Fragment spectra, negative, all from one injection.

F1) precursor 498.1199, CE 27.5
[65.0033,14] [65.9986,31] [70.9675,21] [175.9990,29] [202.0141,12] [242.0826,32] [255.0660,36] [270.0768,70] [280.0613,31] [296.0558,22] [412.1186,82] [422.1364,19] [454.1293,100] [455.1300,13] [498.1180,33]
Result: Best ion formula, uncertain: C28H20NO8-.
Peak assignments: 65.0033: C4HO-; 65.9986: C3NO-; 242.0826: C14H12NO3-; 255.0660: C15H11O4-; 270.0768: C15H12NO4-; 280.0613: C16H10NO4-; 296.0558: C16H10NO5-; 412.1186: C25H18NO5-; 454.1293: C27H20NO6-; 498.1180: C28H20NO8- precursor

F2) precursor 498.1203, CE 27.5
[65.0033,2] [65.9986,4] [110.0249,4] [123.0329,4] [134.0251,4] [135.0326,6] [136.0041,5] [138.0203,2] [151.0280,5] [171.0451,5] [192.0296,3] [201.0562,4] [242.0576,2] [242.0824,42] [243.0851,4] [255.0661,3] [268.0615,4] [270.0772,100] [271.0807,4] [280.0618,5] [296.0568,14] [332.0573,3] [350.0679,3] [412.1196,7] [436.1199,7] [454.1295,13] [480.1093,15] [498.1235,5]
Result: Best ion formula, uncertain: C28H20NO8-.
Peak assignments: 171.0451: C11H7O2-; 201.0562: C12H9O3-; 242.0824: C14H12NO3-; 268.0615: C15H10NO4-; 270.0772: C15H12NO4-; 280.0618: C16H10NO4-; 296.0568: C16H10NO5-; 412.1196: C25H18NO5-; 436.1199: C27H18NO5-; 454.1295: C27H20NO6-; 480.1093: C28H18NO7-; 498.1235: C28H20NO8- precursor

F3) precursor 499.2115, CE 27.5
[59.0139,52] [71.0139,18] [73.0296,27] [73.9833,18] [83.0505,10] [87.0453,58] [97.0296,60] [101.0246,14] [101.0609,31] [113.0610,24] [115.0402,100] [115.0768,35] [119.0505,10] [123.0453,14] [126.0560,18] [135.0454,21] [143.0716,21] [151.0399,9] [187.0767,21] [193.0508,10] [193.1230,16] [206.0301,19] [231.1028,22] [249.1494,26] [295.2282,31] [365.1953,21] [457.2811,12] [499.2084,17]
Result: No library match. Formula candidates: C23H35N2O8S- (92% of fragment height). Low-mass fragments fit 151.0399 C8H7O3-, 143.0716 C7H11O3-, 126.0560 C6H8NO2-, 123.0453 C7H7O2-, 115.0768 C6H11O2-, 115.0402 C5H7O3-, 113.0610 C6H9O2-, 101.0609 C5H9O2-, 101.0246 C4H5O3-, 97.0296 C5H5O2-, 87.0453 C4H7O2-, 83.0505 C5H7O-, 73.0296 C3H5O2-, 71.0139 C3H3O2-, 59.0139 C2H3O2-.

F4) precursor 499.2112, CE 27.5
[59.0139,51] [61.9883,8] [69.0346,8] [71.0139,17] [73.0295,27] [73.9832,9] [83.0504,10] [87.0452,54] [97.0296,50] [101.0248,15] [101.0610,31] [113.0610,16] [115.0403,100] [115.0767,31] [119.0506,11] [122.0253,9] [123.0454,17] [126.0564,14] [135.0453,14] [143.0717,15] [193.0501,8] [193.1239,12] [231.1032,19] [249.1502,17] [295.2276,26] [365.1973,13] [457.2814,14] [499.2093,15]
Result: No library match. Formula candidates: C24H36O9P- (93% of fragment height). Low-mass fragments fit 143.0717 C7H11O3-, 126.0564 C6H8NO2-, 123.0454 C7H7O2-, 115.0767 C6H11O2-, 115.0403 C5H7O3-, 113.0610 C6H9O2-, 101.0610 C5H9O2-, 101.0248 C4H5O3-, 97.0296 C5H5O2-, 87.0452 C4H7O2-, 83.0504 C5H7O-, 73.0295 C3H5O2-, 71.0139 C3H3O2-, 69.0346 C4H5O-, 59.0139 C2H3O2-.

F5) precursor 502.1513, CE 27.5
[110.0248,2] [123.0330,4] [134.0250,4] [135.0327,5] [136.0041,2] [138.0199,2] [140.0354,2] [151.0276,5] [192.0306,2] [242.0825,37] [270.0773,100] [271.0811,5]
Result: Best ion formula, uncertain: C28H24NO8-.
Peak assignments: 242.0825: C14H12NO3-; 270.0773: C15H12NO4-

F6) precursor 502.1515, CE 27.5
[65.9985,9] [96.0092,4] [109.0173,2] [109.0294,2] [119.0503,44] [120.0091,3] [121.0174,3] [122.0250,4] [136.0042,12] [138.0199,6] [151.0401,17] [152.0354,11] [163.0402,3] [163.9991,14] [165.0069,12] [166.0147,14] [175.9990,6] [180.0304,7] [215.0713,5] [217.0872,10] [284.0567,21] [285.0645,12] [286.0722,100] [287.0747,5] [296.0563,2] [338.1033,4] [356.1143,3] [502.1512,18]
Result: Best ion formula, uncertain: C28H24NO8-.
Peak assignments: 65.9985: C3NO-; 96.0092: C4H2NO2-; 119.0503: C8H7O-; 138.0199: C6H4NO3-; 151.0401: C8H7O3-; 152.0354: C7H6NO3-; 166.0147: C7H4NO4-; 180.0304: C8H6NO4-; 215.0713: C13H11O3-; 217.0872: C13H13O3-; 284.0567: C15H10NO5-; 285.0645: C15H11NO5-•; 286.0722: C15H12NO5-; 502.1512: C28H24NO8- precursor

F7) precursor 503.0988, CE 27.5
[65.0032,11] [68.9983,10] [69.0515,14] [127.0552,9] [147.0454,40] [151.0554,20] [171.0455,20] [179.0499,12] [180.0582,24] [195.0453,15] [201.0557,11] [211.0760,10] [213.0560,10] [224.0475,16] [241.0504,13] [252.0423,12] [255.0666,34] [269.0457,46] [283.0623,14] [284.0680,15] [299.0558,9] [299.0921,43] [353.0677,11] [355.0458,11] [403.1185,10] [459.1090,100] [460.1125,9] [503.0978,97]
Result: Likely formula C27H20O10 ([M-H]-, ion C27H19O10-).
Peak assignments: 65.0032: C4HO-; 68.9983: C3HO2-; 127.0552: C10H7-; 147.0454: C9H7O2-; 151.0554: C12H7-; 171.0455: C11H7O2-; 179.0499: C13H7O-; 180.0582: C13H8O-•; 195.0453: C13H7O2-; 201.0557: C12H9O3-; 211.0760: C14H11O2-; 213.0560: C13H9O3-; 224.0475: C14H8O3-•; 241.0504: C14H9O4-; 252.0423: C15H8O4-•; 255.0666: C15H11O4-; 269.0457: C15H9O5-; 283.0623: C16H11O5-; 299.0558: C16H11O6-; 353.0677: C19H13O7-; 355.0458: C18H11O8-; 403.1185: C24H19O6-; 459.1090: C26H19O8-; 503.0978: C27H19O10- precursor

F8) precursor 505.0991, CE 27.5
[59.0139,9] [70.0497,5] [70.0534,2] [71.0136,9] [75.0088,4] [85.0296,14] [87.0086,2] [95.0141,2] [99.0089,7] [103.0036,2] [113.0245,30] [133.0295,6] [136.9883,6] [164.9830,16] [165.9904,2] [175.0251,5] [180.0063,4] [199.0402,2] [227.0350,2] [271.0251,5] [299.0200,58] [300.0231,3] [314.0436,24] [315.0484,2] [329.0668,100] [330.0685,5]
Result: [M-H]- of C23H22O13; probably 7-GlcA tricin, COc1cc(-c2cc(=O)c3c(O)cc(OC4OC(C(=O)O)C(O)C(O)C4O)cc3o2)cc(OC)c1O or a near isomer.
Peak assignments: 59.0139: C2H3O2-; 71.0136: C3H3O2-; 85.0296: C4H5O2-; 99.0089: C4H3O3-; 113.0245: C5H5O3-; 133.0295: C8H5O2-; 175.0251: C6H7O6-; 314.0436: C16H10O7-•; 329.0668: C17H13O7-
Ranked candidates for C23H22O13 [M-H]-: 7-GlcA tricin, COc1cc(-c2cc(=O)c3c(O)cc(OC4OC(C(=O)O)C(O)C(O)C4O)cc3o2)cc(OC)c1O (20%); not listed (80%)

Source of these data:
Organism listed for the study: Scutellaria barbata
Instrument: Q Exactive
Data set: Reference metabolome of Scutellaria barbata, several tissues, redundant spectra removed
